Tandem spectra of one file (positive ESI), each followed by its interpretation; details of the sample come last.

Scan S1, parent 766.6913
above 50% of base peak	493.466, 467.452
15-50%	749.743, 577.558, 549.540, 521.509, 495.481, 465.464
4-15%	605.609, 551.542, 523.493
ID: Composition C47H92NO6+; not identified further. This scan alone may not settle the call. Observed at 1605 s.

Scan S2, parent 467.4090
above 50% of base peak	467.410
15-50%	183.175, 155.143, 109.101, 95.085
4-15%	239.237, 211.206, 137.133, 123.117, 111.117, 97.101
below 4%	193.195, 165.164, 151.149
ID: Ion formula probably C29H55O4+. Likely class: Glycerolipids. Confidence 0.66. Observed at 1598 s.
Annotated peaks: 467.410 C29H55O4+ (precursor) | 239.237 C16H31O+ | 211.206 C14H27O+ | 183.175 C12H23O+ | 165.164 C12H21+ | 155.143 C10H19O+ | 137.133 C10H17+ | 123.117 C9H15+ | 111.117 C8H15+ | 109.101 C8H13+ | 97.101 C7H13+ | 95.085 C7H11+

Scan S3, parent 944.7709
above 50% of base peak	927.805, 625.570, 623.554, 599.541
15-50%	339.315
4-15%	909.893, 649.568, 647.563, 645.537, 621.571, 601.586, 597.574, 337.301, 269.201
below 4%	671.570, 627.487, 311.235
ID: Ion formula probably C61H102NO6+. Observed at 1600 s.
Annotated peaks: 647.563 C41H75O5+ | 625.570 C46H73+ | 623.554 C46H71+ | 599.541 C40H71O3+

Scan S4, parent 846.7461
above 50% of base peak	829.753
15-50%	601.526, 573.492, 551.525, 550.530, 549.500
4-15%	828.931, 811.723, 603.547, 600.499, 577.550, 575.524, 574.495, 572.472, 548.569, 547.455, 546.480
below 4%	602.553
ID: Composition C53H98NO6+; not identified further. The selected precursor is its M+2 isotope peak. Observed at 1615 s.

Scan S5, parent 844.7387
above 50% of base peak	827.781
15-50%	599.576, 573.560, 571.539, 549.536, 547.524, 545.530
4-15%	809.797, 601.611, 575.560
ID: Composition C53H98NO6+; not identified further. This scan alone may not settle the call. Some main peaks are unassigned, so the spectrum may be mixed. Observed at 1613 s.

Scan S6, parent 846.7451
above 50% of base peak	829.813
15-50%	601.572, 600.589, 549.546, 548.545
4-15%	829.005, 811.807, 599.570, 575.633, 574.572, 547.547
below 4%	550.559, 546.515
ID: Composition C53H98NO6+; not identified further. The selected precursor is its M+2 isotope peak. Observed at 1607 s.

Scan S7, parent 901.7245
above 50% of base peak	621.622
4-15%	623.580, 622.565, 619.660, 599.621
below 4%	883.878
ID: Composition C57H98NaO6+; not identified further. This scan alone may not settle the call. Observed at 1613 s.

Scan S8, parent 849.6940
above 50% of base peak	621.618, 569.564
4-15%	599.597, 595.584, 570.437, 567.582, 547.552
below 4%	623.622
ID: Ion formula probably C53H94NaO6+. Observed at 1607 s.
Annotated peaks: 621.618 C41H81O3+ | 599.597 C38H79O4+ | 595.584 C42H75O+

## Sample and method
Mass spectrometer: LTQ Velos ETD
Study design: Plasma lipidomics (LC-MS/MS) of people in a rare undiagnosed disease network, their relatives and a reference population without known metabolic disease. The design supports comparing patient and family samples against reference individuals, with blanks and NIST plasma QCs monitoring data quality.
Run type: pooled QC
Method: LC-MS/MS lipidomics positive mode
Title: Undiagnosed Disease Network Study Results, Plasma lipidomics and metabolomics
